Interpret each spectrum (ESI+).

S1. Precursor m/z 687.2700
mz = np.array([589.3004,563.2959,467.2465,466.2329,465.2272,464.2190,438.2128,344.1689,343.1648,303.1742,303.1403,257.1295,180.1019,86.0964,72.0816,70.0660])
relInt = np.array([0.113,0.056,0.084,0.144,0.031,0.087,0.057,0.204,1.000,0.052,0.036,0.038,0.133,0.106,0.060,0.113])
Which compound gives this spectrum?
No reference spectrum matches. No formula scored well. Small ions: 86.0964 C5H12N+, 72.0816 C4H10N+, 70.0660 C4H8N+. Retention time: 2.8 min.

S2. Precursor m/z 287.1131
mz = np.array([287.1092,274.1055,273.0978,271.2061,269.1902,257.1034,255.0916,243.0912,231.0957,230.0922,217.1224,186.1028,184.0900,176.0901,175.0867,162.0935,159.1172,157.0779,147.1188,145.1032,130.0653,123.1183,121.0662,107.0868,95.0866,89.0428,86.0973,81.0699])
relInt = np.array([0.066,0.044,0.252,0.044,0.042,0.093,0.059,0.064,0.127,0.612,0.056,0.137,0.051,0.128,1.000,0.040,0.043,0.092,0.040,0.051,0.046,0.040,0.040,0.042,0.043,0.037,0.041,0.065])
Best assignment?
Best ion formula, uncertain: C14H15N4O3+. Retention time: 2.8 min.
Assigned peaks: 273.0978 = C13H13N4O3+ loss of CH2 | 257.1034 = C13H13N4O2+ loss of CH2O | 230.0922 = C12H12N3O2+ loss of C2H3NO | 186.1028 = C11H12N3+ | 175.0867 = C10H11N2O+ | 159.1172 = C12H15+ | 130.0653 = C9H8N+ | 95.0866 = C7H11+ | 81.0699 = C6H9+

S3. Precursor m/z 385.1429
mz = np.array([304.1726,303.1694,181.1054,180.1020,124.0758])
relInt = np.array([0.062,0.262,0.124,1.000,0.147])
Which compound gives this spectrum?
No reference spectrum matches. Ranked ion formulas (unconfirmed): C17H25N2O6S+ (score 0.23, explains 89%). Retention time: 2.7 min.

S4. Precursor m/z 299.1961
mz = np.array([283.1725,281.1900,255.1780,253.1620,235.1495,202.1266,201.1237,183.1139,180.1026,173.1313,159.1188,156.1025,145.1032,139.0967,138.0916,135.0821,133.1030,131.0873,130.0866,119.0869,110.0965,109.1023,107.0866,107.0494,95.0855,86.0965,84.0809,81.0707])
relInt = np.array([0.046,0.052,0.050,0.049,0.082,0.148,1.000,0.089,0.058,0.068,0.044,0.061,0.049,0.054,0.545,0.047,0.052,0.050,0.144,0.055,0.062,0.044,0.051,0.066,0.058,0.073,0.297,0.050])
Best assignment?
Best ion formula, uncertain: C15H27N2O4+. Retention time: 2.7 min.
Assigned peaks: 201.1237 = C9H17N2O3+ loss of C6H10O | 183.1139 = C9H15N2O2+ | 180.1026 = C10H14NO2+ | 173.1313 = C13H17+ | 156.1025 = C8H14NO2+ | 138.0916 = C8H12NO+ | 130.0866 = C6H12NO2+ | 110.0965 = C7H12N+ | 109.1023 = C8H13+ | 107.0866 = C8H11+ | 107.0494 = C7H7O+ | 95.0855 = C7H11+ | 86.0965 = C5H12N+ | 84.0809 = C5H10N+ | 81.0707 = C6H9+

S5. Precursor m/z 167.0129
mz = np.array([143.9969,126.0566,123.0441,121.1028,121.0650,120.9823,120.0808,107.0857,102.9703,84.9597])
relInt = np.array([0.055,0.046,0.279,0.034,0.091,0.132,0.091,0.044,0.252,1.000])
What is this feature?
Reads as inorganic or metal-containing ion. Retention time: 2.8 min.

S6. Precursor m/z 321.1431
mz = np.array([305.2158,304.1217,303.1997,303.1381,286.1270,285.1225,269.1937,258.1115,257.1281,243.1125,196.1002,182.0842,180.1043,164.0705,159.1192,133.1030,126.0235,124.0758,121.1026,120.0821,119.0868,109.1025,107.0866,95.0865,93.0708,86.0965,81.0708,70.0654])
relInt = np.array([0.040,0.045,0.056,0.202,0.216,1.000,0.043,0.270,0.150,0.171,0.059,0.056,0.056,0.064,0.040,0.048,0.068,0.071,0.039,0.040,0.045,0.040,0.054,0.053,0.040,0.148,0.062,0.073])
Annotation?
Likely formula C16H20N2O5 ([M+H]+, ion C16H21N2O5+). Retention time: 2.8 min.
Assigned peaks: 285.1225 = C16H17N2O3+ loss of 2 H2O | 258.1115 = C15H16NO3+ loss of CH5NO2 | 257.1281 = C15H17N2O2+ loss of CH2O2 + H2O | 243.1125 = C14H15N2O2+ loss of C2H6O3 | 164.0705 = C9H10NO2+ | 124.0758 = C7H10NO+ | 107.0866 = C8H11+ | 95.0865 = C7H11+ | 93.0708 = C7H9+ | 86.0965 = C5H12N+ | 81.0708 = C6H9+ | 70.0654 = C4H8N+

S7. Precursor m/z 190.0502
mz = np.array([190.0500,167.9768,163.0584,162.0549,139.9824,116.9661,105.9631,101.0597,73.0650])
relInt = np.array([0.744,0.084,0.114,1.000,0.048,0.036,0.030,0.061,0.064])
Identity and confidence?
[M+H]+ of C10H7NO3; best candidate, uncertain: Kynurenic acid, O=C(O)c1cc(=O)c2ccccc2[nH]1. Retention time: 2.7 min.
Assigned peaks: 190.0500 = C10H8NO3+ precursor | 162.0549 = C9H8NO2+ loss of CO
Chance of each structure for C10H7NO3 [M+H]+: Kynurenic acid, O=C(O)c1cc(=O)c2ccccc2[nH]1, p=53% | 8-hydroxy-2-quinolinecarboxylic acid, O=C(O)c1ccc2cccc(O)c2n1, p=5% | none of these, p=42%

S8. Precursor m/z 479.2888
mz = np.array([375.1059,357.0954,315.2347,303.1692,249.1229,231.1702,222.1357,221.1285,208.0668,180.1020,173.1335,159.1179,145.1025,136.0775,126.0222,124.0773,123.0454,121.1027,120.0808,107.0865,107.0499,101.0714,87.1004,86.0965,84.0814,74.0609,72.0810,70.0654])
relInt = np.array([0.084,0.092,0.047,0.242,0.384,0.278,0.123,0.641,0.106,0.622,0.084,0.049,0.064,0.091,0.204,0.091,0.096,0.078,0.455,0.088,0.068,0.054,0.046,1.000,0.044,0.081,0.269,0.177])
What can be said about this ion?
Likely formula C24H38N4O6 ([M+H]+, ion C24H39N4O6+). Retention time: 2.8 min.
Assigned peaks: 303.1692 = C17H23N2O3+ | 249.1229 = C13H17N2O3+ | 231.1702 = C11H23N2O3+ | 222.1357 = C12H18N2O2+• | 221.1285 = C12H17N2O2+ | 180.1020 = C10H14NO2+ | 173.1335 = C13H17+ | 159.1179 = C12H15+ | 120.0808 = C8H10N+ | 107.0865 = C8H11+ | 107.0499 = C7H7O+ | 101.0714 = C4H9N2O+ | 86.0965 = C5H12N+ | 84.0814 = C5H10N+ | 74.0609 = C3H8NO+ | 72.0810 = C4H10N+ | 70.0654 = C4H8N+

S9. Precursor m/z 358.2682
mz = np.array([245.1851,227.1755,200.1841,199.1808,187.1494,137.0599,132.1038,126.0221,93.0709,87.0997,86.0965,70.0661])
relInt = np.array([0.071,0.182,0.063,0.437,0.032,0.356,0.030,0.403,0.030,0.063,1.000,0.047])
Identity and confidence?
Tentatively Leu-Leu-Ile, CCC(C)C(NC(=O)C(CC(C)C)NC(=O)C(N)CC(C)C)C(=O)O or a related isomer (C18H35N3O4, [M+H]+). Retention time: 2.8 min.
Assigned peaks: 245.1851 = C12H25N2O3+ | 227.1755 = C12H23N2O2+ | 199.1808 = C11H23N2O+ | 137.0599 = C8H9O2+ | 86.0965 = C5H12N+ | 70.0661 = C4H8N+
Chance of each structure for C18H35N3O4 [M+H]+: Leu-leu-leu, CC(C)CC(N)C(=O)NC(CC(C)C)C(=O)NC(CC(C)C)C(=O)O, p=12% | Leu-Leu-Ile, CCC(C)C(NC(=O)C(CC(C)C)NC(=O)C(N)CC(C)C)C(=O)O, p=5% | Ile-Ile-Ile, CCC(C)C(N)C(=O)NC(C(=O)NC(C(=O)O)C(C)CC)C(C)CC, p=4% | Leu-Ile-Leu, CCC(C)C(NC(=O)C(N)CC(C)C)C(=O)NC(CC(C)C)C(=O)O, p=4% | Ile-Ile-Leu, CCC(C)C(N)C(=O)NC(C(=O)NC(CC(C)C)C(=O)O)C(C)CC, p=3% | none of these, p=72%

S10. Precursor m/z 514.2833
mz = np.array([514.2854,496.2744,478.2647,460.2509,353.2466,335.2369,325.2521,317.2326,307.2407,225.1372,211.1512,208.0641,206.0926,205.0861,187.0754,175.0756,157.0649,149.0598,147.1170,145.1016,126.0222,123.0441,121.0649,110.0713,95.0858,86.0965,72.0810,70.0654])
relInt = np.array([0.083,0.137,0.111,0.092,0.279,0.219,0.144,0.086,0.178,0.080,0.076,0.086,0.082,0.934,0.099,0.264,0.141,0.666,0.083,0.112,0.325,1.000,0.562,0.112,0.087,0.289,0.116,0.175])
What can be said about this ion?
Likely formula C26H43NO7S ([M+H]+, ion C26H44NO7S+). Class: Steroids and steroid derivatives. Retention time: 2.7 min.
Assigned peaks: 514.2854 = C26H44NO7S+ precursor | 496.2744 = C26H42NO6S+ loss of H2O | 478.2647 = C26H40NO5S+ loss of 2 H2O | 460.2509 = C26H38NO4S+ loss of 3 H2O | 353.2466 = C24H33O2+ | 335.2369 = C24H31O+ | 325.2521 = C23H33O+ | 317.2326 = C17H33O5+ | 307.2407 = C23H31+ | 211.1512 = C13H23S+ | 208.0641 = C7H14NO4S+ | 205.0861 = C12H13O3+ | 187.0754 = C12H11O2+ | 175.0756 = C11H11O2+ | 157.0649 = C11H9O+ | 149.0598 = C9H9O2+ | 147.1170 = C11H15+ | 145.1016 = C11H13+ | 126.0222 = C2H8NO3S+ | 123.0441 = C7H7O2+ | 121.0649 = C8H9O+ | 95.0858 = C7H11+ | 86.0965 = C5H12N+ | 72.0810 = C4H10N+ | 70.0654 = C4H8N+
Chance of each structure for C26H43NO7S [M+H]+: 7-oxo-taurodeoxycholate, CC(CCC(=O)NCCS(=O)(=O)O)C1CCC2C3C(=O)CC4CC(O)CCC4(C)C3CC(O)C12C, p=10% | CC(CCC(=O)NCCS(=O)(=O)O)C1CCC2C3C(=O)C(O)C4CC(O)CCC4(C)C3CCC12C (in silico), p=3% | none of these, p=87%

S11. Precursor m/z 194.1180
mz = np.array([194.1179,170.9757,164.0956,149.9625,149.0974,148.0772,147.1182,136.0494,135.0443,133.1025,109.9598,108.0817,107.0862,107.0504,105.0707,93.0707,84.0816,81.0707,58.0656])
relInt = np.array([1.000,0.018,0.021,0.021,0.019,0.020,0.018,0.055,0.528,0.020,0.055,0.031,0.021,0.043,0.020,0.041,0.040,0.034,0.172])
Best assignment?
Likely formula C11H16NO2 ([M]+, ion C11H16NO2+). Retention time: 2.7 min.
Assigned peaks: 194.1179 = C11H16NO2+ precursor | 135.0443 = C8H7O2+ loss of C3H9N | 108.0817 = C7H10N+ loss of C4H6O2 | 93.0707 = C7H9+ | 84.0816 = C5H10N+ | 81.0707 = C6H9+ | 58.0656 = C3H8N+
Chance of each structure for C11H16NO2 [M]+: (4-carboxyphenyl)methyl-trimethylazanium, C[N+](C)(C)Cc1ccc(C(=O)O)cc1, p=45% | (3-carboxyphenyl)methyl-trimethylazanium, C[N+](C)(C)Cc1cccc(C(=O)O)c1, p=3% | none of these, p=52%

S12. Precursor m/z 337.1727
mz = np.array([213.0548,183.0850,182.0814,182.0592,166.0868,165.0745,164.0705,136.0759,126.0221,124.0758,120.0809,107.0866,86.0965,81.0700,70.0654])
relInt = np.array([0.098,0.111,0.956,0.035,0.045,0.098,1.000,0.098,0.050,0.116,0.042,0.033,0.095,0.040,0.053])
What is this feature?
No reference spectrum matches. No formula scored well. Small ions: 86.0965 C5H12N+, 70.0654 C4H8N+. Retention time: 2.7 min.

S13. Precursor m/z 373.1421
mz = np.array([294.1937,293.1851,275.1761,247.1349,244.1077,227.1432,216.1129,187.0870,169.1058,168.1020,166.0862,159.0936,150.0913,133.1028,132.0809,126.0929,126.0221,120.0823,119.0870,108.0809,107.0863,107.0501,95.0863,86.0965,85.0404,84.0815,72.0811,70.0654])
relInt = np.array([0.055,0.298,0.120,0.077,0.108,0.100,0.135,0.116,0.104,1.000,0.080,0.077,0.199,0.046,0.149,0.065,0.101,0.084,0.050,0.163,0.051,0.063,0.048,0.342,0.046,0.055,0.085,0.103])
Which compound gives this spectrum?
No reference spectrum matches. No formula scored well. Neutral losses: SO3 to 293.1851. Small ions: 132.0809 C9H10N+, 108.0809 C7H10N+, 107.0863 C8H11+, 107.0501 C7H7O+, 86.0965 C5H12N+, 84.0815 C5H10N+, 72.0811 C4H10N+, 70.0654 C4H8N+. Retention time: 2.8 min.

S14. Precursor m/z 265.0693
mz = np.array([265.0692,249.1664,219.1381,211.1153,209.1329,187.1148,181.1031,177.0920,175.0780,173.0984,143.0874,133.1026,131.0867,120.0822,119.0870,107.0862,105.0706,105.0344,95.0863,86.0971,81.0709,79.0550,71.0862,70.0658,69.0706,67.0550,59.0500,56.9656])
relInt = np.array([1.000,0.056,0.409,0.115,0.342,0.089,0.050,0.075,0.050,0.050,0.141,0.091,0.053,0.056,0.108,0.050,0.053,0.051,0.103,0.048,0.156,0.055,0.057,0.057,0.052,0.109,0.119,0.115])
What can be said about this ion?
Ion formula C12H10N4NaO2+; adduct and structure open. This ion alone may not settle the call. Retention time: 2.8 min.

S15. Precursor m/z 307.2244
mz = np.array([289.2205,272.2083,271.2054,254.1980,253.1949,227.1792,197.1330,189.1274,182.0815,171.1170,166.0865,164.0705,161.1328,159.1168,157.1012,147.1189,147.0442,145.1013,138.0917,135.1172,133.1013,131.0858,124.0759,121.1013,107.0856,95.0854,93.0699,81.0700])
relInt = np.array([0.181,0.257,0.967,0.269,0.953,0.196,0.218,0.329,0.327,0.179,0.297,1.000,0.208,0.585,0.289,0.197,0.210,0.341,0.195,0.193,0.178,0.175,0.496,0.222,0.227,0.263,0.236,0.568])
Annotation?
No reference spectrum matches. No formula scored well. Small ions: 107.0856 C8H11+, 95.0854 C7H11+, 93.0699 C7H9+, 81.0700 C6H9+. Retention time: 2.7 min.

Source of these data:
Source: Mus musculus
Instrument: Q-Exactive
Preparation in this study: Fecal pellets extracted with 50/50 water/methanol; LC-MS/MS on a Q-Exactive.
This injection: treatment: intermittent hypoxia (IHH); genotype: LDLR knockout; material: feces; extract: 50/50 water/methanol; latitude and longitude as deposited: 32.84 N, 117.26 W; dose: 8 weeks; cage: 2; time: collection 5; medium: high-fat diet; setting: In chamber
Title: Mouse Fecal Metabolites
Accession: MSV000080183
